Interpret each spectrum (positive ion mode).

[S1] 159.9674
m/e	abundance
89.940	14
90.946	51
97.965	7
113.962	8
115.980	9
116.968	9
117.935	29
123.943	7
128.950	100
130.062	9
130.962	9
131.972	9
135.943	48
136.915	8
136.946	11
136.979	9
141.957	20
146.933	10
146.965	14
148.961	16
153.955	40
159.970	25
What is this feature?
Reads as inorganic or metal-containing ion. This scan alone may not settle the call. Estimated probability 0.75. RT 636 s.

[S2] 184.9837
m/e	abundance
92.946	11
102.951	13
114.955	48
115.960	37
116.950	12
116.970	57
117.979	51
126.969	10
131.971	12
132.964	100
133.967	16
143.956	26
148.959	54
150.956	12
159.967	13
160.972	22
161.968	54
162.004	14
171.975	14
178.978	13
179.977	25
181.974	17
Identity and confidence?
Reads as inorganic or metal-containing ion. Estimated probability 0.80. RT 604 s.

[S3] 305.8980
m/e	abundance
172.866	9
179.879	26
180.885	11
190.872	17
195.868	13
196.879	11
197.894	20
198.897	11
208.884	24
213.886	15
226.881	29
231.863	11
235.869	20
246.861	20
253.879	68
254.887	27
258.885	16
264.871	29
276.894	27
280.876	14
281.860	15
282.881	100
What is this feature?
Reads as inorganic or metal-containing ion. This scan alone may not settle the call. Estimated probability 0.78. RT 615 s.

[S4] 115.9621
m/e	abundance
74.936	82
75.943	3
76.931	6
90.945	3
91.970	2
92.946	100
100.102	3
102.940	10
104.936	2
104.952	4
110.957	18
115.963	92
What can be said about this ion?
Reads as inorganic or metal-containing ion. Estimated probability 0.80. RT 602 s.

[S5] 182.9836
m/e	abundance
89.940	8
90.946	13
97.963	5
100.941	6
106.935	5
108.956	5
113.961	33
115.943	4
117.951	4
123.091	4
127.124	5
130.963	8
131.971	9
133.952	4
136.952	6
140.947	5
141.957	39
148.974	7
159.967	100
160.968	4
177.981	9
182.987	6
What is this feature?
Reads as inorganic or metal-containing ion. Estimated probability 0.80. RT 643 s.

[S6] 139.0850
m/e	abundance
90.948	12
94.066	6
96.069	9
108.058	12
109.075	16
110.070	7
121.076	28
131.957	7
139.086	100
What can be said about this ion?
C7H11N2O+; most likely C7H10N2O as [M+H]+. No structure assigned. This scan alone may not settle the call. Estimated probability 0.71. RT 663 s.

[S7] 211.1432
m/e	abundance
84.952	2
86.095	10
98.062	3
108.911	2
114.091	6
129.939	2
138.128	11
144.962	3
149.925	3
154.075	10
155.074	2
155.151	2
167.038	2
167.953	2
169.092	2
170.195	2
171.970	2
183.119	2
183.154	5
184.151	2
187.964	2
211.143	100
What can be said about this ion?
Tentatively Cyclo(proline-leucine), CC(C)CC1NC(=O)C2CCCN2C1=O or a related isomer (C11H18N2O2, [M+H]+). RT 684 s.

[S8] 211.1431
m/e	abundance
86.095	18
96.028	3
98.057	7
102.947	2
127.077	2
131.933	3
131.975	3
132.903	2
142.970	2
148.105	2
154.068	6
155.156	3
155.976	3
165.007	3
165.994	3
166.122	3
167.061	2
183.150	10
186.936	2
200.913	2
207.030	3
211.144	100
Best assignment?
Ion formula probably C11H19N2O2+. RT 651 s.

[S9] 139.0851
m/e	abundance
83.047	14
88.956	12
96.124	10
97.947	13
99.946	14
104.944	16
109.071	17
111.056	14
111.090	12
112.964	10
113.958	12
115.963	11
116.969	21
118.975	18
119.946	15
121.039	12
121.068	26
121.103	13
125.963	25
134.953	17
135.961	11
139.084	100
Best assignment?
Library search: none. Formula: undetermined. Neutral losses: CO to 111.090. Low-mass fragments fit 111.056 C5H7N2O+. RT 625 s.

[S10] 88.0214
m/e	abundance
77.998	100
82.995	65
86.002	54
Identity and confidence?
Ion formula probably C3H6NS+. This scan alone may not settle the call. RT 604 s.

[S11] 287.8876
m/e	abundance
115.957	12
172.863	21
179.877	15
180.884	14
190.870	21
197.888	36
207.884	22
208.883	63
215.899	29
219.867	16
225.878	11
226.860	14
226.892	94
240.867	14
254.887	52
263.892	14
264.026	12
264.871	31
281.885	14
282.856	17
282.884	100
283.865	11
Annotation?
Ion formula probably C5H4BrN3NaOS2+. Much of the strong signal is not assigned to this ion. RT 619 s.

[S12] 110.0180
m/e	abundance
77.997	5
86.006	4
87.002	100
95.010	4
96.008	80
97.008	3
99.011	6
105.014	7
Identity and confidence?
Reads as magnesium adduct ion (MgC2H7O2Na+). Estimated probability 0.81. RT 621 s.

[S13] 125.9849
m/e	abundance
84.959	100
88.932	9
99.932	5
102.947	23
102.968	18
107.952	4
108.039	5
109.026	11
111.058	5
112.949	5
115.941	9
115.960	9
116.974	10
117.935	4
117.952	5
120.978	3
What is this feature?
Reads as inorganic or metal-containing ion. This scan alone may not settle the call. Estimated probability 0.78. RT 618 s.

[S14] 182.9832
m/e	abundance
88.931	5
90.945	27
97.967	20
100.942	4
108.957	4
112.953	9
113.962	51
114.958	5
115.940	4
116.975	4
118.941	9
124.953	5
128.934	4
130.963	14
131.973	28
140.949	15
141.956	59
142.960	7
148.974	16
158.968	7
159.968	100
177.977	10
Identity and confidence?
Reads as inorganic or metal-containing ion. Estimated probability 0.80. RT 608 s.

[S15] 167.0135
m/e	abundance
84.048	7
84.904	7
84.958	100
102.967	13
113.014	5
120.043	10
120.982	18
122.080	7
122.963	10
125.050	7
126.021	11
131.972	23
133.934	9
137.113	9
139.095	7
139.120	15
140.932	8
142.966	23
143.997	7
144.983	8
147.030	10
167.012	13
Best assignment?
Reads as calcium adduct ion (CaC5H7N2O2+). This scan alone may not settle the call. Estimated probability 0.87. RT 625 s.

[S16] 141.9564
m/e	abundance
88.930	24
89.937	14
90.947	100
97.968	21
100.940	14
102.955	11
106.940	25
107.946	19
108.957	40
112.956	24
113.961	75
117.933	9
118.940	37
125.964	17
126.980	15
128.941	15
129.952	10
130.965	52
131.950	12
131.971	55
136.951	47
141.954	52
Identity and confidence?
Reads as inorganic or metal-containing ion. Estimated probability 0.80. RT 608 s.

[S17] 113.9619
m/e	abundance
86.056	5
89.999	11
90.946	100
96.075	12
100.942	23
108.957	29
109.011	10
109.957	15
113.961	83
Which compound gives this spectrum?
Reads as inorganic or metal-containing ion. Estimated probability 0.80. RT 646 s.

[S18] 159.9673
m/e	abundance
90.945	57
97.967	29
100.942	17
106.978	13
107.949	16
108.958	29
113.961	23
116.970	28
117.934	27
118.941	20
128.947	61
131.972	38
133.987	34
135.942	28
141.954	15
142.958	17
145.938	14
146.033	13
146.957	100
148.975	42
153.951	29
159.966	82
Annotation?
Reads as inorganic or metal-containing ion. This scan alone may not settle the call. Estimated probability 0.76. RT 608 s.

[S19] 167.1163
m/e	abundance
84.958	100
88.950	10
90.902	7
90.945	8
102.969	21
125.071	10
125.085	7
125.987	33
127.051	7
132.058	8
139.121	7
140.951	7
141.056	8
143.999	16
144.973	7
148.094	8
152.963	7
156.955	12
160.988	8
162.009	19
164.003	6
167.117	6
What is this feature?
Ion formula probably C9H15N2O+. This scan alone may not settle the call. Much of the strong signal is not assigned to this ion. RT 632 s.

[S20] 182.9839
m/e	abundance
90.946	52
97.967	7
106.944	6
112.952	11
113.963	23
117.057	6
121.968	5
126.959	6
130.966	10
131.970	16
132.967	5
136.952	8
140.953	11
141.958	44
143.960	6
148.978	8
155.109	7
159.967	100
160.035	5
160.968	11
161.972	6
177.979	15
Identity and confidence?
Reads as inorganic or metal-containing ion. Estimated probability 0.80. RT 663 s.

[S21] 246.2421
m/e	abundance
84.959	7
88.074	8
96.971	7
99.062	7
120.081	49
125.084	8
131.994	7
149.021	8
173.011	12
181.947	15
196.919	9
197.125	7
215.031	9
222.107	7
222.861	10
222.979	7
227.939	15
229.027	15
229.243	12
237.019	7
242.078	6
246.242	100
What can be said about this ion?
Ion formula probably C14H32NO2+. This scan alone may not settle the call. RT 684 s.

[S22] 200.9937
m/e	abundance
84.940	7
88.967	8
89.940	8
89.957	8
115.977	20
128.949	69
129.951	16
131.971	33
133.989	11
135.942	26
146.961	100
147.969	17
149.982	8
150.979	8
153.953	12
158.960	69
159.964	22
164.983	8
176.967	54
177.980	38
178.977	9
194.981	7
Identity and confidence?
Reads as inorganic or metal-containing ion. Estimated probability 0.80. RT 616 s.

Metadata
Source given for the study: Escherichia coli
Acquired on: maXis 4G
Material: culture supernatant
Medium: tryptic soy broth
Extract: solid-phase extraction, methanol eluate
Dataset: AMG Bloom Attack
Repository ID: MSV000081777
